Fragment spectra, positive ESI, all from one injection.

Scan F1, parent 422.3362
69.032  298;
72.081  433 [C4H10N+];
86.061  113 [C4H8NO+];
87.044  275 [C4H7O2+];
90.978  87;
115.962  82;
126.090  101;
137.057  237 [C6H7N3O+•];
197.133  198 [C15H17+];
198.146  125;
218.863  75;
315.244  109;
316.225  225;
333.257  317;
334.234  341;
359.263  109;
377.277  999 [C22H37N2O3+ (loss of C2H7N)];
377.412  78;
379.284  107;
404.320  110;
405.308  277 [C24H41N2O3+ (loss of NH3)];
406.313  129
Best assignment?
Best ion formula, uncertain: C24H44N3O3+. Confidence 0.60. RT = 4.5 min

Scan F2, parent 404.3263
72.081  999 [C4H10N+];
95.086  38;
98.062  27;
119.114  46;
128.041  125;
149.020  76;
251.214  28;
305.248  13;
333.225  51;
333.255  207 [C20H33N2O2+ (loss of C4H9N)];
335.258  87;
362.362  18;
380.809  11;
404.327  741 [precursor]
Identity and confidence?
Best ion formula, uncertain: C24H42N3O2+. Confidence 0.64. RT = 4.4 min

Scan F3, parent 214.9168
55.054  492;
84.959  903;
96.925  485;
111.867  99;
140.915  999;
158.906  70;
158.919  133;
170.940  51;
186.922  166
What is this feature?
Reads as inorganic or metal-containing ion. Confidence 0.80. RT = 4.5 min

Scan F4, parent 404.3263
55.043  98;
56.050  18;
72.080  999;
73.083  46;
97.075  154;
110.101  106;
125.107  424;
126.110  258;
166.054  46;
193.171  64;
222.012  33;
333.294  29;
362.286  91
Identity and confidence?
Tentative formulas, best first: C24H42N3O2+ (score 0.28, explains 47%). By mass alone: 125.107 C7H13N2+, 97.075 C5H9N2+, 72.080 C4H10N+. RT = 4.4 min

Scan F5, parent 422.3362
72.081  387 [C4H10N+];
73.084  200;
81.070  353 [C6H9+];
93.067  202;
98.060  203 [C5H8NO+];
125.081  80;
131.086  265 [C10H11+];
142.936  59;
153.111  275;
165.134  67;
181.118  273;
218.095  258;
242.868  151;
276.141  74;
318.869  94;
333.255  64 [C20H33N2O2+ (loss of C4H11NO)];
334.237  727 [C20H32NO3+ (loss of C4H12N2)];
377.278  999 [C22H37N2O3+ (loss of C2H7N)];
377.358  47;
378.281  176;
379.290  457;
405.308  474
Annotation?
Best ion formula, uncertain: C24H44N3O3+. Confidence 0.60. RT = 4.5 min

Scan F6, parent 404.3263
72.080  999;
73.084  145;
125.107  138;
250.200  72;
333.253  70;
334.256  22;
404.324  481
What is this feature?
Tentative formulas, best first: C24H42N3O2+ (score 0.55, explains 67%). If right, neutral C24H41N3O2, [M+H]+. Assuming C24H42N3O2+: assigned ions: 333.253 C20H33N2O2+, 125.107 C7H13N2+, 72.080 C4H10N+. RT = 4.4 min

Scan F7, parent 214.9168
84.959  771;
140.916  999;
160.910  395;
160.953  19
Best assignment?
Reads as inorganic or metal-containing ion. Confidence 0.65. RT = 4.5 min

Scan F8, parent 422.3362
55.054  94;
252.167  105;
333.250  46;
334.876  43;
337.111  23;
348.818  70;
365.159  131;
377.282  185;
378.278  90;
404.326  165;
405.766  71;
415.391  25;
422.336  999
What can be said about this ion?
Losses from the precursor: H2O to 404.326. By mass alone: 55.054 C4H7+. RT = 4.5 min

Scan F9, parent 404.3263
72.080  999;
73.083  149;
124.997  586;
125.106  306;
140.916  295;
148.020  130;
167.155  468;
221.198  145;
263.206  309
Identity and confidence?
Best ion formula, uncertain: C24H42N3O2+. RT = 4.5 min

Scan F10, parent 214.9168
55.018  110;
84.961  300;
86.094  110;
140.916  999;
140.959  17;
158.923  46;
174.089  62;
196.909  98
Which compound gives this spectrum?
Reads as inorganic or metal-containing ion. Confidence 0.80. RT = 4.3 min

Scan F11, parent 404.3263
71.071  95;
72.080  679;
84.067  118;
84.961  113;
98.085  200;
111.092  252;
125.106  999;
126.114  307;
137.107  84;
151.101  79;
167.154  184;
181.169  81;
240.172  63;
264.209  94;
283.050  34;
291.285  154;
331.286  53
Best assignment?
By mass alone: 167.154 C10H19N2+, 137.107 C8H13N2+, 125.106 C7H13N2+, 111.092 C6H11N2+, 72.080 C4H10N+. RT = 4.4 min

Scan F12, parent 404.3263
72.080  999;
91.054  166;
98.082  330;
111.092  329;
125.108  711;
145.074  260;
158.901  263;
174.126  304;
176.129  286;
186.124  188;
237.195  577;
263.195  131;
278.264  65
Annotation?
Best ion formula, uncertain: C24H42N3O2+. RT = 4.5 min

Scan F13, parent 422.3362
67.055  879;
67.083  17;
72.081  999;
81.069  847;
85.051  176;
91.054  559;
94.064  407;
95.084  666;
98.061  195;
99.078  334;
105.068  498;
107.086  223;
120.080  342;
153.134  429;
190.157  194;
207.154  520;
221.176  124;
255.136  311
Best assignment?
Tentative formulas, best first: C24H44N3O3+ (score 0.30, explains 65%). By mass alone: 107.086 C8H11+, 98.061 C5H8NO+, 94.064 C6H8N+, 91.054 C7H7+, 81.069 C6H9+, 72.081 C4H10N+, 67.055 C5H7+. Possible markers: 91.054 (benzyl or tropylium). RT = 4.5 min

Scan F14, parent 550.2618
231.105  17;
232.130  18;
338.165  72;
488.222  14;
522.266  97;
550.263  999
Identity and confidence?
Tentative formulas, best first: C26H41NNaO10+ (score 0.24, explains 100%); C32H40NO5S+ (score 0.13, explains 100%). Losses from the precursor: CO to 522.266. RT = 4.4 min

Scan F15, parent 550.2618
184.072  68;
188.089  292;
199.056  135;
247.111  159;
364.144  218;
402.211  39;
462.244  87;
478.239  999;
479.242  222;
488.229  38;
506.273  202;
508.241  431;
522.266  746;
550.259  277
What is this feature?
Losses from the precursor: CO to 522.266, CO2 to 506.273. RT = 4.4 min

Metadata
The study covers: Tolypocladium inflatum, Tolypocladium geodes, Tolypocladium cylindrosporum, Tolypocladium tundrense
Acquired on: 6545 Q-TOF LC/MS
Preparation in this study: Fungal extracts were prefractionated and further separated by HPLC; fractions analysed on an Agilent 6545 Q-TOF LC/MS.
Project: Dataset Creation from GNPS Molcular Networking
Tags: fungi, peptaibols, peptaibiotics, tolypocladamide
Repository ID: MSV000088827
